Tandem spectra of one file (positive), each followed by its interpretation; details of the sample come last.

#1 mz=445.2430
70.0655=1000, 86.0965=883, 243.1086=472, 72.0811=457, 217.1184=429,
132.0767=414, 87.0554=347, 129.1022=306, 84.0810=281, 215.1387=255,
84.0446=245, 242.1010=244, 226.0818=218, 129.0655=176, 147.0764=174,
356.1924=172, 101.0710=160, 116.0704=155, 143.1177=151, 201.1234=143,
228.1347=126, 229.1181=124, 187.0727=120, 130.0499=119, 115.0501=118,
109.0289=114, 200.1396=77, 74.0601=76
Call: Best ion formula, uncertain: C18H33N6O7+. This scan alone may not settle the call. RT 0.7 min.
Annotated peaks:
70.0655 C4H8N+
72.0811 C4H10N+
74.0601 C3H8NO+
84.0446 C4H6NO+
84.0810 C5H10N+
86.0965 C5H12N+
87.0554 C3H7N2O+
101.0710 C4H9N2O+
109.0289 C6H5O2+
115.0501 C4H7N2O2+
116.0704 C5H10NO2+
129.0655 C5H9N2O2+
129.1022 C6H13N2O+
130.0499 C5H8NO3+
132.0767 C4H10N3O2+
143.1177 C7H15N2O+
147.0764 C5H11N2O3+
187.0727 C8H7N6+
200.1396 C9H18N3O2+
201.1234 C9H17N2O3+
215.1387 C10H19N2O3+
226.0818 C9H12N3O4+
228.1347 C10H18N3O3+
243.1086 C9H15N4O4+
356.1924 C15H26N5O5+ (C3H7NO2 lost)

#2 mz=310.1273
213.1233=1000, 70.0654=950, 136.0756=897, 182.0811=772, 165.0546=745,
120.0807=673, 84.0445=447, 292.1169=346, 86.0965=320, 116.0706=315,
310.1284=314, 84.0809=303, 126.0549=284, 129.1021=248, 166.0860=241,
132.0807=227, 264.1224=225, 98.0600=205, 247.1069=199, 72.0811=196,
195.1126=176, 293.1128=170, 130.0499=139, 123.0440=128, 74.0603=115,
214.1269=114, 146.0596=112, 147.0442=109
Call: Best ion formula, uncertain: C15H20NO6+. RT 0.6 min.
Annotated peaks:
70.0654 C4H8N+
72.0811 C4H10N+
74.0603 C3H8NO+
84.0445 C4H6NO+
84.0809 C5H10N+
86.0965 C5H12N+
98.0600 C5H8NO+
116.0706 C5H10NO2+
120.0807 C8H10N+
123.0440 C7H7O2+
126.0549 C6H8NO2+
130.0499 C5H8NO3+
132.0807 C9H10N+
136.0756 C8H10NO+
146.0596 C9H8NO+
147.0442 C9H7O2+
165.0546 C9H9O3+
166.0860 C9H12NO2+
182.0811 C9H12NO3+
264.1224 C14H18NO4+ (CH2O2 lost)
292.1169 C15H18NO5+ (H2O lost)
310.1284 precursor

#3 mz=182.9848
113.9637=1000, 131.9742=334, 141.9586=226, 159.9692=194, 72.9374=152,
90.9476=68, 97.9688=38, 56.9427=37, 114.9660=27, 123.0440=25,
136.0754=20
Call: Reads as inorganic or metal-containing ion. RT 0.7 min.

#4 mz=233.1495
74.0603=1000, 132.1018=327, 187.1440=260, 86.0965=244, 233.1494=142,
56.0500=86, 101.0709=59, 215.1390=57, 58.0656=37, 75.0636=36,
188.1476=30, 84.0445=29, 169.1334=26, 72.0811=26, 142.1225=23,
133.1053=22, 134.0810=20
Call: Likely formula C10H20N2O4 ([M+H]+, ion C10H21N2O4+). Class: Carboxylic acids and derivatives. RT 0.6 min.
Possible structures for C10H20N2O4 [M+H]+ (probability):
Threonylleucine, CC(C)CC(NC(=O)C(N)C(C)O)C(=O)O 0.30
Thr-Ile, CCC(C)C(NC(=O)C(N)C(C)O)C(=O)O 0.10
other 0.60
Annotated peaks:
56.0500 C3H6N+
74.0603 C3H8NO+
86.0965 C5H12N+
101.0709 C4H9N2O+
132.1018 C6H14NO2+
187.1440 C9H19N2O2+ (CH2O2 lost)
215.1390 C10H19N2O3+ (H2O lost)
233.1494 precursor

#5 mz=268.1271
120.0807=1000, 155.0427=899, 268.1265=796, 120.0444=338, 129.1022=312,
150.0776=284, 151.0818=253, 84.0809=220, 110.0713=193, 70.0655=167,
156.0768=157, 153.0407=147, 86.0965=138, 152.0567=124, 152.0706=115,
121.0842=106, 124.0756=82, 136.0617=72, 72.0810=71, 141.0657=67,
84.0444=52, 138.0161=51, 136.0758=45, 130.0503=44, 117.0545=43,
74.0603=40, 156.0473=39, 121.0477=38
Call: Likely formula C10H19N3O4 ([M+Na]+, ion C10H19N3NaO4+). RT 0.6 min.
Annotated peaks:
70.0655 C4H8N+
72.0810 C4H10N+
74.0603 C3H8NO+
84.0444 C4H6NO+
84.0809 C5H10N+
86.0965 C5H12N+
110.0713 C5H8N3+
117.0545 C5H9O3+
120.0444 C7H6NO+
120.0807 C8H10N+
124.0756 C7H10NO+
129.1022 C6H13N2O+
130.0503 C5H8NO3+
136.0758 C8H10NO+
138.0161 C4H5NNaO3+
141.0657 C6H9N2O2+
152.0706 C8H10NO2+
155.0427 C4H8N2NaO3+
156.0768 C6H10N3O2+
268.1265 precursor

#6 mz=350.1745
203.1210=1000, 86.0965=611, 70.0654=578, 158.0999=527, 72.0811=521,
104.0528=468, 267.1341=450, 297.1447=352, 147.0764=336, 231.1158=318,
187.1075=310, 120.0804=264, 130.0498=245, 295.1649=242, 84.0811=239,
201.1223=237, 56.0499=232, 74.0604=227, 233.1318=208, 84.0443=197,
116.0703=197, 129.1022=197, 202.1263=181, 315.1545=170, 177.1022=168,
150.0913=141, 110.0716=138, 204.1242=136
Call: Small ions: 130.0498 C5H8NO3+, 120.0804 C8H10N+, 116.0703 C5H10NO2+, 86.0965 C5H12N+, 84.0811 C5H10N+, 84.0443 C4H6NO+, 74.0604 C3H8NO+, 72.0811 C4H10N+, 70.0654 C4H8N+, 56.0499 C3H6N+. Possible markers: 120.0804 (phenylalanine immonium), 86.0965 (leucine or isoleucine immonium), 84.0811 (lysine or pipecolate immonium). Candidate ion formulas, none certain: C14H28N3O5S+, score 0.44. RT 0.7 min.

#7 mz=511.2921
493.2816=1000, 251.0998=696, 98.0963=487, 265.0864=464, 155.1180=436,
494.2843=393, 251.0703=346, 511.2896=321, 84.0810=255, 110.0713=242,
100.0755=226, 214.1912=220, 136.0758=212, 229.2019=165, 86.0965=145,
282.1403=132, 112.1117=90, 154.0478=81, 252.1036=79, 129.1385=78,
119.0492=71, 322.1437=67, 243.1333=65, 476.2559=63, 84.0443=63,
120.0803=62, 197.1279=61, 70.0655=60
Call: Likely formula C28H38N4O5 ([M+H]+, ion C28H39N4O5+). RT 0.6 min.
Annotated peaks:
70.0655 C4H8N+
84.0443 C4H6NO+
84.0810 C5H10N+
86.0965 C5H12N+
98.0963 C6H12N+
100.0755 C5H10NO+
110.0713 C5H8N3+
112.1117 C7H14N+
119.0492 C8H7O+
120.0803 C8H10N+
129.1385 C7H17N2+
136.0758 C8H10NO+
155.1180 C8H15N2O+
197.1279 C10H17N2O2+
214.1912 C11H24N3O+
229.2019 C11H25N4O+
243.1333 C11H19N2O4+
251.0703 C16H11O3+
265.0864 C17H13O3+
322.1437 C20H20NO3+
476.2559 C28H34N3O4+ (H2O + NH3 lost)
493.2816 C28H37N4O4+ (H2O lost)
511.2896 precursor

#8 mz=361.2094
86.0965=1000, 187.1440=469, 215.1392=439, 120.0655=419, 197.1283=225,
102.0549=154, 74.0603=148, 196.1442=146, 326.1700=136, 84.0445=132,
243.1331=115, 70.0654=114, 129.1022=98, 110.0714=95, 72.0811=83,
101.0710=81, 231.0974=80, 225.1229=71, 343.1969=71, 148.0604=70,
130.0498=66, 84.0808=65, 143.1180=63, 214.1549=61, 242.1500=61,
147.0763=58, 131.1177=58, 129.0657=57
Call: [M+H]+ of C15H28N4O6; a weak lead is Leu-Gln-Thr, CC(C)CC(N)C(=O)NC(CCC(N)=O)C(=O)NC(C(=O)O)C(C)O or something close to it. RT 0.6 min.
Possible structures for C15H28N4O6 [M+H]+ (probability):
Leu-Gln-Thr, CC(C)CC(N)C(=O)NC(CCC(N)=O)C(=O)NC(C(=O)O)C(C)O 0.33
Leu-Thr-Gln, CC(C)CC(N)C(=O)NC(C(=O)NC(CCC(N)=O)C(=O)O)C(C)O 0.05
Ile-Gln-Thr, CCC(C)C(N)C(=O)NC(CCC(N)=O)C(=O)NC(C(=O)O)C(C)O 0.05
other 0.57
Annotated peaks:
70.0654 C4H8N+
72.0811 C4H10N+
74.0603 C3H8NO+
84.0445 C4H6NO+
84.0808 C5H10N+
86.0965 C5H12N+
101.0710 C4H9N2O+
102.0549 C4H8NO2+
110.0714 C5H8N3+
120.0655 C4H10NO3+
129.0657 C5H9N2O2+
129.1022 C6H13N2O+
130.0498 C5H8NO3+
131.1177 C6H15N2O+
143.1180 C7H15N2O+
147.0763 C5H11N2O3+
148.0604 C5H10NO4+
187.1440 C9H19N2O2+
196.1442 C10H18N3O+
197.1283 C10H17N2O2+
214.1549 C10H20N3O2+
215.1392 C10H19N2O3+
225.1229 C11H17N2O3+
231.0974 C9H15N2O5+
242.1500 C11H20N3O3+
243.1331 C11H19N2O4+
326.1700 C15H24N3O5+ (H2O + NH3 lost)
343.1969 C15H27N4O5+ (H2O lost)

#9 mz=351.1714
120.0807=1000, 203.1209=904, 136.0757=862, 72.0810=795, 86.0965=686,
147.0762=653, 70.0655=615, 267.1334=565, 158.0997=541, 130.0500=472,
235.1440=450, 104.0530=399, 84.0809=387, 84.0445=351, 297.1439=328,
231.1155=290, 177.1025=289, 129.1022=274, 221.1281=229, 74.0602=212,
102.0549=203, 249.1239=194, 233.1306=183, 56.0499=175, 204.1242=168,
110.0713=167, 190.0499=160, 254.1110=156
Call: Small ions: 147.0762 C5H11N2O3+, 130.0500 C5H8NO3+, 120.0807 C8H10N+, 102.0549 C4H8NO2+, 86.0965 C5H12N+, 84.0809 C5H10N+, 84.0445 C4H6NO+, 74.0602 C3H8NO+, 72.0810 C4H10N+, 70.0655 C4H8N+, 56.0499 C3H6N+. Possible markers: 120.0807 (phenylalanine immonium), 86.0965 (leucine or isoleucine immonium), 84.0809 (lysine or pipecolate immonium). RT 0.7 min.

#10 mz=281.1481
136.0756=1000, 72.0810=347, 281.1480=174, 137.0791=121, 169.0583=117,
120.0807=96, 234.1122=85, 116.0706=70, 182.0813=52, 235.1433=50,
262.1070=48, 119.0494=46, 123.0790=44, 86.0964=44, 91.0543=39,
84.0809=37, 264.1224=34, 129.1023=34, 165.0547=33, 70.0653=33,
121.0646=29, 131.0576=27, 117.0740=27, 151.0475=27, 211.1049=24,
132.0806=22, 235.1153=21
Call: [M+H]+ of C14H20N2O4; a weak lead is Val-Tyr, CC(C)C(N)C(=O)NC(Cc1ccc(O)cc1)C(=O)O or something close to it. Class: Carboxylic acids and derivatives. RT 0.7 min.
Possible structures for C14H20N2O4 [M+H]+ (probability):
Val-Tyr, CC(C)C(N)C(=O)NC(Cc1ccc(O)cc1)C(=O)O 0.21
Tyrosyl-Valine, CC(C)C(NC(=O)C(N)Cc1ccc(O)cc1)C(=O)O 0.05
other 0.74
Annotated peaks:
72.0810 C4H10N+
86.0964 C5H12N+
116.0706 C5H10NO2+
119.0494 C8H7O+
120.0807 C8H10N+
136.0756 C8H10NO+
182.0813 C9H12NO3+ (C5H9NO lost)
234.1122 C13H16NO3+ (CH5NO lost)
235.1433 C13H19N2O2+ (CH2O2 lost)
281.1480 precursor

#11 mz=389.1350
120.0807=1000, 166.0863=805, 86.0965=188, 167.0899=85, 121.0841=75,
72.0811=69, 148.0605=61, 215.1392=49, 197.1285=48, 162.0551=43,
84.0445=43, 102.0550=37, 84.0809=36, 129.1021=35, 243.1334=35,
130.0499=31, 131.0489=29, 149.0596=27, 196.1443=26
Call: Small ions: 120.0807 C8H10N+, 86.0965 C5H12N+, 72.0811 C4H10N+. Possible markers: 120.0807 (phenylalanine immonium), 86.0965 (leucine or isoleucine immonium). RT 0.5 min.

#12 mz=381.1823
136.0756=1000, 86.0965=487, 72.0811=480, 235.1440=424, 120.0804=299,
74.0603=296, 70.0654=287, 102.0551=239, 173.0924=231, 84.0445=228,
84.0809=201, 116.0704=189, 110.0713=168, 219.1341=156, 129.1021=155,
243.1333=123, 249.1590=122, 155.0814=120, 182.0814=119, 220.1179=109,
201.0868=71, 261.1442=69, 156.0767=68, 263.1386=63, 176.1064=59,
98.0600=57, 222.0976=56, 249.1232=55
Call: Small ions: 120.0804 C8H10N+, 116.0704 C5H10NO2+, 102.0551 C4H8NO2+, 86.0965 C5H12N+, 84.0809 C5H10N+, 84.0445 C4H6NO+, 74.0603 C3H8NO+, 72.0811 C4H10N+, 70.0654 C4H8N+. Possible markers: 120.0804 (phenylalanine immonium), 86.0965 (leucine or isoleucine immonium), 84.0809 (lysine or pipecolate immonium). Candidate ion formulas, none certain: C22H25N2O4+, score 0.08. RT 0.7 min.

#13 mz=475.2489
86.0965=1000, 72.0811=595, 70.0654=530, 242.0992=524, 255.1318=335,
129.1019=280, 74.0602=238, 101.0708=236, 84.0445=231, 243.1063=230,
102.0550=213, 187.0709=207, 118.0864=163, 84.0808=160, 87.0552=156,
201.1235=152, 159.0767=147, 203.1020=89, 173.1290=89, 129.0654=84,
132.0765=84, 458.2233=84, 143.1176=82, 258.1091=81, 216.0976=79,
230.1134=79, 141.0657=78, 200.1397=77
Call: Best ion formula, uncertain: C19H35N6O8+. This scan alone may not settle the call. RT 0.6 min.
Annotated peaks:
70.0654 C4H8N+
72.0811 C4H10N+
74.0602 C3H8NO+
84.0445 C4H6NO+
84.0808 C5H10N+
86.0965 C5H12N+
87.0552 C3H7N2O+
101.0708 C4H9N2O+
102.0550 C4H8NO2+
118.0864 C5H12NO2+
129.0654 C5H9N2O2+
129.1019 C6H13N2O+
132.0765 C4H10N3O2+
141.0657 C6H9N2O2+
143.1176 C7H15N2O+
159.0767 C6H11N2O3+
173.1290 C8H17N2O2+
187.0709 C7H11N2O4+
200.1397 C9H18N3O2+
201.1235 C9H17N2O3+
203.1020 C8H15N2O4+
216.0976 C8H14N3O4+
230.1134 C9H16N3O4+
242.0992 C6H16N3O7+
243.1063 C8H19O8+
258.1091 C10H16N3O5+
458.2233 C19H32N5O8+ (NH3 lost)

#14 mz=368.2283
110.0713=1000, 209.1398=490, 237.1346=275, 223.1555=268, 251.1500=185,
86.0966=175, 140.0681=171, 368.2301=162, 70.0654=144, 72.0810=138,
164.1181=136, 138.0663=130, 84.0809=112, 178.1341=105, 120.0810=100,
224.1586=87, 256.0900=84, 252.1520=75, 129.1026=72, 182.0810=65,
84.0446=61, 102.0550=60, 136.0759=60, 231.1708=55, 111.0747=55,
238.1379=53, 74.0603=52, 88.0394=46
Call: Likely formula C17H29N5O4 ([M+H]+, ion C17H30N5O4+). RT 0.7 min.
Possible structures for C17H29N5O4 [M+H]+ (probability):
CCC(C)C(NC(=O)C(NC(=O)C(N)Cc1cnc[nH]1)C(C)C)C(=O)O 0.17
CC(C)CC(NC(=O)C(NC(=O)C(N)Cc1cnc[nH]1)C(C)C)C(=O)O 0.06
other 0.77
Annotated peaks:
70.0654 C4H8N+
72.0810 C4H10N+
74.0603 C3H8NO+
84.0446 C4H6NO+
84.0809 C5H10N+
86.0966 C5H12N+
88.0394 C3H6NO2+
102.0550 C4H8NO2+
110.0713 C5H8N3+
120.0810 C8H10N+
129.1026 C6H13N2O+
136.0759 C8H10NO+
138.0663 C6H8N3O+
164.1181 C9H14N3+
178.1341 C10H16N3+
182.0810 C9H12NO3+
209.1398 C10H17N4O+
223.1555 C11H19N4O+
231.1708 C11H23N2O3+
237.1346 C11H17N4O2+
251.1500 C12H19N4O2+
368.2301 precursor

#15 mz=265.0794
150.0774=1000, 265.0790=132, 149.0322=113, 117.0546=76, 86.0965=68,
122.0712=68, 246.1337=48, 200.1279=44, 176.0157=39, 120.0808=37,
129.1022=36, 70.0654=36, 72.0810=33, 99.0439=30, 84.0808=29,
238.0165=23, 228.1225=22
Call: Composition C10H14N2NaO5+; not identified further. RT 0.6 min.

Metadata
Organism or sample type: Mus musculus
Instrument: Q Exactive
Strain: C57BL/6N
Material: feces
Method: C18 UHPLC, Q Exactive, positive mode
Study: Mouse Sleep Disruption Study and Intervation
Keywords: Sleep Disruption
Accession: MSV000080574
